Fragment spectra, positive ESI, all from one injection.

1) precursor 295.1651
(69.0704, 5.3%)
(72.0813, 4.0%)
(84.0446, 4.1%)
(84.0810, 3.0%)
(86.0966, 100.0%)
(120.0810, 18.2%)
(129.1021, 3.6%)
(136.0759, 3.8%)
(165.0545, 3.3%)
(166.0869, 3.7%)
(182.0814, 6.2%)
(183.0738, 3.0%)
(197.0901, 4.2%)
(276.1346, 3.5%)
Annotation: [M+H]+ of C15H22N2O4; probably H-Leu-Tyr-OH, CC(C)CC(N)C(=O)NC(Cc1ccc(O)cc1)C(=O)O or a near isomer. Estimated probability 0.85. tR 54 s.
Structure candidates for C15H22N2O4 [M+H]+, most likely first: Ile-Tyr, CCC(C)C(N)C(=O)NC(Cc1ccc(O)cc1)C(=O)O: 0.27; H-Leu-Tyr-OH, CC(C)CC(N)C(=O)NC(Cc1ccc(O)cc1)C(=O)O: 0.11; other: 0.62
Peaks: 182.0814 C9H12NO3+; 120.0810 C8H10N+; 86.0966 C5H12N+; 84.0446 C4H6NO+; 72.0813 C4H10N+; 69.0704 C5H9+

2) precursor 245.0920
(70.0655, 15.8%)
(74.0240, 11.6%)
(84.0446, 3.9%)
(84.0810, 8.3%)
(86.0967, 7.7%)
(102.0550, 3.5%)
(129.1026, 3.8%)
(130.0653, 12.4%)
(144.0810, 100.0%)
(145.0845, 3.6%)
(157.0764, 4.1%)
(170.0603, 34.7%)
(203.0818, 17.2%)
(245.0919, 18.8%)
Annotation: Ion formula C13H13N2O3+; adduct and structure open. A better scan would help confirm this. Estimated probability 0.92. tR 55 s.
Structure candidates for C13H12N2O3 [M+H]+, most likely first: 2-[2-(1H-indol-3-yl)-4-oxoazetidin-1-yl]acetic acid, O=C(O)CN1C(=O)CC1c1c[nH]c2ccccc12: 0.10; O=Cn1c2c(c3ccccc31)CC(C(=O)O)NC2: 0.07; other: 0.83
Peaks: 245.0919 precursor; 203.0818 C11H11N2O2+ loss of C2H2O; 170.0603 C11H8NO+ loss of C2H5NO2; 157.0764 C10H9N2+ loss of C3H4O3; 144.0810 C10H10N+; 130.0653 C9H8N+; 74.0240 C2H4NO2+; 70.0655 C4H8N+

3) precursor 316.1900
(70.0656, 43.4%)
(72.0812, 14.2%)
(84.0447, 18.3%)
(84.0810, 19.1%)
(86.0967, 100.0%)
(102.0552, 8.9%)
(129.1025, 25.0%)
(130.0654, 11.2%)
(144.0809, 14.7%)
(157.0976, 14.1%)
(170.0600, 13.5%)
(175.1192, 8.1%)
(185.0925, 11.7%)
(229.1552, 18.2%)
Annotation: Formula candidates: C19H26NO3+ (62% of fragment height). Low-mass fragments fit 144.0809 C10H10N+, 130.0654 C9H8N+, 102.0552 C4H8NO2+, 86.0967 C5H12N+, 84.0810 C5H10N+, 84.0447 C4H6NO+, 72.0812 C4H10N+, 70.0656 C4H8N+. Often a marker: 86.0967 (leucine or isoleucine immonium), 84.0810 (lysine or pipecolate immonium), 84.0447 (glutamate or glutamine fragment); isomers are possible. tR 58 s.

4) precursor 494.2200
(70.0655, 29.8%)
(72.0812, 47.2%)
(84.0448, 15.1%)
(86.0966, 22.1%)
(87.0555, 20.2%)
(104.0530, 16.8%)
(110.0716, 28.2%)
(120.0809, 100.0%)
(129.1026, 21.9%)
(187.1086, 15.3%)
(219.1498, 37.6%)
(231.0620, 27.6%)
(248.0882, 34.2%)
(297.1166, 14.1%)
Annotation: Tentative composition C20H33N5NaO8+. Another ion of the same compound would help confirm this. Estimated probability 0.62. tR 52 s.
Peaks: 297.1166 C10H18N4NaO5+; 248.0882 C8H14N3O6+; 231.0620 C8H11N2O6+; 219.1498 C13H19N2O+; 187.1086 C8H15N2O3+; 120.0809 C8H10N+; 110.0716 C5H8N3+; 87.0555 C3H7N2O+; 86.0966 C5H12N+; 84.0448 C4H6NO+; 72.0812 C4H10N+; 70.0655 C4H8N+

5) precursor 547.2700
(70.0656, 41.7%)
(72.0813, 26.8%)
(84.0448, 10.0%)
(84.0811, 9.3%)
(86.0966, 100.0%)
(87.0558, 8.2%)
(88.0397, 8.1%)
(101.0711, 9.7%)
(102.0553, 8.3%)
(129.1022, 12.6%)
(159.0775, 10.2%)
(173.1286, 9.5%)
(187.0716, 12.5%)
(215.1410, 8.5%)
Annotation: Low-mass fragments fit 173.1286 C8H17N2O2+, 102.0553 C4H8NO2+, 101.0711 C4H9N2O+, 88.0397 C3H6NO2+, 87.0558 C3H7N2O+, 86.0966 C5H12N+, 84.0811 C5H10N+, 84.0448 C4H6NO+, 72.0813 C4H10N+, 70.0656 C4H8N+. Often a marker: 86.0966 (leucine or isoleucine immonium), 70.0656 (proline immonium); isomers are possible. tR 57 s.

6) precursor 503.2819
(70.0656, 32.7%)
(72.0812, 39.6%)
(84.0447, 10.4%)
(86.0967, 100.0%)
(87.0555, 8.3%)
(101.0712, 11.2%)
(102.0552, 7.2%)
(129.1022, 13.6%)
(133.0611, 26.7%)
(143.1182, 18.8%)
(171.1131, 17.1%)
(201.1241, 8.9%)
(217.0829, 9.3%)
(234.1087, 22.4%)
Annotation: Likely formula C21H38N6O8 ([M+H]+, ion C21H39N6O8+). Estimated probability 0.89. tR 57 s.
Peaks: 234.1087 C8H16N3O5+; 201.1241 C9H17N2O3+; 171.1131 C8H15N2O2+; 143.1182 C7H15N2O+; 133.0611 C4H9N2O3+; 102.0552 C4H8NO2+; 101.0712 C4H9N2O+; 87.0555 C3H7N2O+; 86.0967 C5H12N+; 84.0447 C4H6NO+; 72.0812 C4H10N+; 70.0656 C4H8N+

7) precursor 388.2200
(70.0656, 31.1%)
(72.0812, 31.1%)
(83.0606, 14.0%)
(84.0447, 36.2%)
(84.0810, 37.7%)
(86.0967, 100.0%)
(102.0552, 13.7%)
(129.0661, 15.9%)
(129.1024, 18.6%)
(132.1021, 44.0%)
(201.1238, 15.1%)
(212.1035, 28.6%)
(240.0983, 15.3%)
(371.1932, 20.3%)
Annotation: Tentative composition C16H30N5O6+. Estimated probability 0.74. tR 53 s.
Peaks: 371.1932 C16H27N4O6+ loss of NH3; 240.0983 C10H14N3O4+; 212.1035 C9H14N3O3+; 201.1238 C9H17N2O3+; 132.1021 C6H14NO2+; 129.0661 C5H9N2O2+; 102.0552 C4H8NO2+; 86.0967 C5H12N+; 84.0810 C5H10N+; 84.0447 C4H6NO+; 83.0606 C4H7N2+; 72.0812 C4H10N+; 70.0656 C4H8N+

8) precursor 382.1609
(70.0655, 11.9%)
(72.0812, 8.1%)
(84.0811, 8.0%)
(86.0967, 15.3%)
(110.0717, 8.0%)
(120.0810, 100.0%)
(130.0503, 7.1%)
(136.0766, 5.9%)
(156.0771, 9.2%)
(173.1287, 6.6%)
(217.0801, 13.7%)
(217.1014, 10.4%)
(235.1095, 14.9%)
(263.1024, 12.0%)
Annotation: [M+H]+ of C17H23N3O7; a weak lead is Phe-Asp-Thr, CC(O)C(NC(=O)C(CC(=O)O)NC(=O)C(N)Cc1ccccc1)C(=O)O or something close to it. A better scan would help confirm this. Estimated probability 0.51. tR 53 s.
Structure candidates for C17H23N3O7 [M+H]+, most likely first: Phe-Asp-Thr, CC(O)C(NC(=O)C(CC(=O)O)NC(=O)C(N)Cc1ccccc1)C(=O)O: 0.33; Phe-Ser-Glu, NC(Cc1ccccc1)C(=O)NC(CO)C(=O)NC(CCC(=O)O)C(=O)O: 0.04; Ser-Phe-Glu, NC(CO)C(=O)NC(Cc1ccccc1)C(=O)NC(CCC(=O)O)C(=O)O: 0.03; other: 0.60
Peaks: 263.1024 C13H15N2O4+; 173.1287 C8H17N2O2+; 156.0771 C6H10N3O2+; 136.0766 C8H10NO+; 130.0503 C5H8NO3+; 120.0810 C8H10N+; 110.0717 C5H8N3+; 86.0967 C5H12N+; 84.0811 C5H10N+; 72.0812 C4H10N+; 70.0655 C4H8N+

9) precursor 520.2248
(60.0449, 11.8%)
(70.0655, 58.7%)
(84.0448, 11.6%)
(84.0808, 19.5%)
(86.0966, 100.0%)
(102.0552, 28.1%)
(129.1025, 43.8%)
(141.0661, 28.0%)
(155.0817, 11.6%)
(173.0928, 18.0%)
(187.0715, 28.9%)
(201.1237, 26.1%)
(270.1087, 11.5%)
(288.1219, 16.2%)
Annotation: Formula candidates: C20H34N5O11+ (100% of fragment height). Low-mass fragments fit 173.0928 C7H13N2O3+, 155.0817 C7H11N2O2+, 141.0661 C6H9N2O2+, 102.0552 C4H8NO2+, 86.0966 C5H12N+, 84.0808 C5H10N+, 84.0448 C4H6NO+, 70.0655 C4H8N+, 60.0449 C2H6NO+. Often a marker: 86.0966 (leucine or isoleucine immonium), 84.0808 (lysine or pipecolate immonium), 70.0655 (proline immonium); isomers are possible. tR 52 s.

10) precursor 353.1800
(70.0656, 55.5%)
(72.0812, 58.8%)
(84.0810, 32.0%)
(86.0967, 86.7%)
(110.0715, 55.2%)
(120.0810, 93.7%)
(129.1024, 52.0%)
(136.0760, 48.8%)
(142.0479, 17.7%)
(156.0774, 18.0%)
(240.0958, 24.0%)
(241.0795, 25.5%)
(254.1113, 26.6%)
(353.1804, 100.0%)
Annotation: Tentative composition C14H26N4NaO5+. Another ion of the same compound would help confirm this. Estimated probability 0.58. tR 56 s.
Peaks: 353.1804 precursor; 254.1113 C9H17N3NaO4+ loss of C5H9NO; 241.0795 C8H14N2NaO5+; 240.0958 C8H15N3NaO4+; 156.0774 C6H10N3O2+; 142.0479 C4H9NNaO3+; 136.0760 C8H10NO+; 120.0810 C8H10N+; 110.0715 C5H8N3+; 86.0967 C5H12N+; 84.0810 C5H10N+; 72.0812 C4H10N+; 70.0656 C4H8N+

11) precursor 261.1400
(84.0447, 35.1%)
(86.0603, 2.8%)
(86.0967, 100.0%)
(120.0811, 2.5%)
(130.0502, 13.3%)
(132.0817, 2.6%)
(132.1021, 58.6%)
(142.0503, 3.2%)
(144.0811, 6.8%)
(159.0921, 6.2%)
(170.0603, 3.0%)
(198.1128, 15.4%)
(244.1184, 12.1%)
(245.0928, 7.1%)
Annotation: Low-mass fragments fit 132.1021 C6H14NO2+, 86.0967 C5H12N+, 84.0447 C4H6NO+. Often a marker: 86.0967 (leucine or isoleucine immonium), 84.0447 (glutamate or glutamine fragment); isomers are possible. tR 58 s.

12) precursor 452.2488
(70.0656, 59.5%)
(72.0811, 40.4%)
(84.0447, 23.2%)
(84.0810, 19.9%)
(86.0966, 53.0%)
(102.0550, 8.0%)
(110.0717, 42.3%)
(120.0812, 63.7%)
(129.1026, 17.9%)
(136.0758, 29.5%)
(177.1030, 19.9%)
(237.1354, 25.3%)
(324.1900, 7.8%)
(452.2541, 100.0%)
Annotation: Formula candidates: C21H34N5O6+ (97% of fragment height). Low-mass fragments fit 136.0758 C8H10NO+, 120.0812 C8H10N+, 110.0717 C5H8N3+, 102.0550 C4H8NO2+, 86.0966 C5H12N+, 84.0810 C5H10N+, 84.0447 C4H6NO+, 72.0811 C4H10N+, 70.0656 C4H8N+. Often a marker: 136.0758 (tyrosine immonium), 120.0812 (phenylalanine immonium), 110.0717 (histidine immonium); isomers are possible. tR 55 s.

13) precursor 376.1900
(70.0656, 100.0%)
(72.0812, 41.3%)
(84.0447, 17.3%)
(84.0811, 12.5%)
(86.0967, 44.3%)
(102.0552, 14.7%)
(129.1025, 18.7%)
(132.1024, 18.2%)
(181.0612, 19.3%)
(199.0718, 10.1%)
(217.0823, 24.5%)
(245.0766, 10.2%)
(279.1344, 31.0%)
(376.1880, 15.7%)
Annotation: Formula candidates: C16H30N3O5S+ (96% of fragment height). Low-mass fragments fit 132.1024 C6H14NO2+, 102.0552 C4H8NO2+, 86.0967 C5H12N+, 84.0811 C5H10N+, 84.0447 C4H6NO+, 72.0812 C4H10N+, 70.0656 C4H8N+. Often a marker: 86.0967 (leucine or isoleucine immonium), 84.0447 (glutamate or glutamine fragment), 70.0656 (proline immonium); isomers are possible. tR 58 s.

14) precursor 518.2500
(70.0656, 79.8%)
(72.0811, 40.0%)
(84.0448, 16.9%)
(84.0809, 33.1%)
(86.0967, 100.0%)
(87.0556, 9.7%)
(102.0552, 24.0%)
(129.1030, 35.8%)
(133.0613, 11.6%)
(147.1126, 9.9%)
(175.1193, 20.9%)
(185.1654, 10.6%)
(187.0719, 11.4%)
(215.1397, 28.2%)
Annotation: Formula candidates: C26H36N3O8+ (95% of fragment height). Low-mass fragments fit 147.1126 C6H15N2O2+, 102.0552 C4H8NO2+, 87.0556 C3H7N2O+, 86.0967 C5H12N+, 84.0809 C5H10N+, 84.0448 C4H6NO+, 72.0811 C4H10N+, 70.0656 C4H8N+. Often a marker: 86.0967 (leucine or isoleucine immonium), 84.0809 (lysine or pipecolate immonium), 84.0448 (glutamate or glutamine fragment); isomers are possible. tR 54 s.

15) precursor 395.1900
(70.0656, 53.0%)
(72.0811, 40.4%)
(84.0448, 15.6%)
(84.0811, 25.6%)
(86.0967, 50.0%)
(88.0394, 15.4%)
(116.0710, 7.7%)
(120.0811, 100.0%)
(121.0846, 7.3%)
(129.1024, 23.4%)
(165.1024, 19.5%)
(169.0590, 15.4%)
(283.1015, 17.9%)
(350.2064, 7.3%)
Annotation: Tentative composition C16H28N4NaO6+. Another ion of the same compound would help confirm this. Estimated probability 0.90. tR 56 s.
Peaks: 283.1015 C9H16N4NaO5+; 169.0590 C5H10N2NaO3+; 165.1024 C9H13N2O+; 120.0811 C8H10N+; 116.0710 C5H10NO2+; 88.0394 C3H6NO2+; 86.0967 C5H12N+; 84.0811 C5H10N+; 84.0448 C4H6NO+; 72.0811 C4H10N+; 70.0656 C4H8N+

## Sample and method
Organism or sample type: Mus musculus
MS platform: Q Exactive
Preparation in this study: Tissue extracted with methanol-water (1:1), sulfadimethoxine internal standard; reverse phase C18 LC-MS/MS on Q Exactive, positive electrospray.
Extract: methanol-water (1:1)
Material: ileum
Method: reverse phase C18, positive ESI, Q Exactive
Dataset: ABX 3D Mouse Plates 1-16
Keywords: 3DMouse
